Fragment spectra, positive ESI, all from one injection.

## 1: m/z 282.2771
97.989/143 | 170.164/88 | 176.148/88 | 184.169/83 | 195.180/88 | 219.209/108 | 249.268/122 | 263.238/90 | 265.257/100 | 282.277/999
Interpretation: Ion formula C18H36NO+; adduct and structure open. This scan alone may not settle the call. RT = 7.2 min

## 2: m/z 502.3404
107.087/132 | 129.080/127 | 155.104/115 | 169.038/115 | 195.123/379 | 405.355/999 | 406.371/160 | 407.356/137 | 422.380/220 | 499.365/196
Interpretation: [M+NH4]+ of C23H48O8S; a weak lead is CCCCCCCCCCCCCCCOCCOCCOCCOCCOS(=O)(=O)O or something close to it. Likely class: Organic sulfuric acids and derivatives. This scan alone may not settle the call. RT = 7.2 min.
Structure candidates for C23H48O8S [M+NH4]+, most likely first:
CCCCCCCCCCCCCCCOCCOCCOCCOCCOS(=O)(=O)O: 0.58
not listed: 0.42

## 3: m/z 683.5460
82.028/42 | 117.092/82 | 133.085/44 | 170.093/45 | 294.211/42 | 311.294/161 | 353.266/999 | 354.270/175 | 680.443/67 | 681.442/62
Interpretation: Tentative composition C38H76NaO8+. This scan alone may not settle the call. RT = 7.2 min

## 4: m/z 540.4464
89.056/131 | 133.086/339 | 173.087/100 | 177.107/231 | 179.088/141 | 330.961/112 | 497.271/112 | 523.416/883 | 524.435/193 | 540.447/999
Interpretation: Tentative composition C28H62NO8+. This scan alone may not settle the call. RT = 7.2 min

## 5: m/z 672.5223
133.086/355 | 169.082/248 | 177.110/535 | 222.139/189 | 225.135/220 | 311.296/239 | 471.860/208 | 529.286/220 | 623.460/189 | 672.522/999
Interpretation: Tentative composition C34H74NO11+. This scan alone may not settle the call. RT = 7.2 min

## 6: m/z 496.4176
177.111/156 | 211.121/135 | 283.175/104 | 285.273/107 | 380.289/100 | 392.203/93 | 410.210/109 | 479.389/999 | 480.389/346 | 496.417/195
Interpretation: Mass differences fit NH3 to 479.389. Tentative composition C26H58NO7+. This scan alone may not settle the call. RT = 7.3 min

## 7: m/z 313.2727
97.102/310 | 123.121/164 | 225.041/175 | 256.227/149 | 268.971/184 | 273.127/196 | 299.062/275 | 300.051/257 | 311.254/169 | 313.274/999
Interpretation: Tentative composition C19H37O3+. Some main peaks are unassigned, so the spectrum may be mixed. RT = 7.1 min

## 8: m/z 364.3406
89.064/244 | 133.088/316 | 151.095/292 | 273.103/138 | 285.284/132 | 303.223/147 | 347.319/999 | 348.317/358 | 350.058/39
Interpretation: Ion formula C20H46NO4+; adduct and structure open. This scan alone may not settle the call. RT = 7.3 min

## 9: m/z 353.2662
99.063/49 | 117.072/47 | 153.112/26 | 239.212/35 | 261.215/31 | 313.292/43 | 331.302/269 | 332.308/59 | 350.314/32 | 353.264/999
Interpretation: Ion formula C19H38NaO4+; adduct and structure open. Another ion of the same compound would help confirm this. RT = 7.1 min

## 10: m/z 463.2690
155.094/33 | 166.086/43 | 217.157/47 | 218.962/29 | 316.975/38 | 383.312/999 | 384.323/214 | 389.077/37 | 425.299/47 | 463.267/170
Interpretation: Mass differences fit SO3 to 383.312. [M+Na]+ of C21H44O7S; a weak lead is 2-[2-(2-pentadecoxyethoxy)ethoxy]ethyl hydrogen sulfate, CCCCCCCCCCCCCCCOCCOCCOCCOS(=O)(=O)O or something close to it. Likely class: Organic sulfuric acids and derivatives. RT = 7.1 min.
Structure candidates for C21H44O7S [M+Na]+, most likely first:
2-[2-(2-pentadecoxyethoxy)ethoxy]ethyl hydrogen sulfate, CCCCCCCCCCCCCCCOCCOCCOCCOS(=O)(=O)O: 0.69
not listed: 0.31

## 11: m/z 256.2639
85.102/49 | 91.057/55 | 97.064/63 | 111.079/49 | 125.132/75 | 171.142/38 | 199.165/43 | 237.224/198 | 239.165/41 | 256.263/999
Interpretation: Tentative composition C16H34NO+. This scan alone may not settle the call. RT = 7.1 min

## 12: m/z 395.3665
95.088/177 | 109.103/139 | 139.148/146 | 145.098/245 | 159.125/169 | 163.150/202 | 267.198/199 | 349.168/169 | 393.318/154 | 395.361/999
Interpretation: By mass alone: 139.148 C10H19+. Formula: undetermined. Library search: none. RT = 7.1 min

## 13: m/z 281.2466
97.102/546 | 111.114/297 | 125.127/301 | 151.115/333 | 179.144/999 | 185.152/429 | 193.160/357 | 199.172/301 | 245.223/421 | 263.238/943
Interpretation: Fragments: 263.238 C18H31O+, 179.144 C12H19O+. C18H33O2+; most likely C18H32O2 as [M+H]+. No structure assigned. Some main peaks are unassigned, so the spectrum may be mixed. RT = 7.2 min

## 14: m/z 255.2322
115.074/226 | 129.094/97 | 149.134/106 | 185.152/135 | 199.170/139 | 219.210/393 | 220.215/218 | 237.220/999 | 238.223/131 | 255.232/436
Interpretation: Mass differences fit H2O to 237.220, 2 H2O to 219.210, C4H8 to 199.170. Fragment formulas: 237.220 C16H29O+, 219.210 C16H27+, 199.170 C12H23O2+. Tentatively the lipid FA 16:1 (C16H30O2, [M+H]+). RT = 7.1 min

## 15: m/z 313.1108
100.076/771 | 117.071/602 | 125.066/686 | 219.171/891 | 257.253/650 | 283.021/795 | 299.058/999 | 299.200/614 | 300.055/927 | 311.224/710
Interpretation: Reads as siloxane background ion. This scan alone may not settle the call. RT = 7.1 min

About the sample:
Sample origin: Homo sapiens
Acquired on: maXis
Preparation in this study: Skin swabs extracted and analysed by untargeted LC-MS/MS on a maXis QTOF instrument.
Clinical group: healthy
Material: skin swab
Dataset: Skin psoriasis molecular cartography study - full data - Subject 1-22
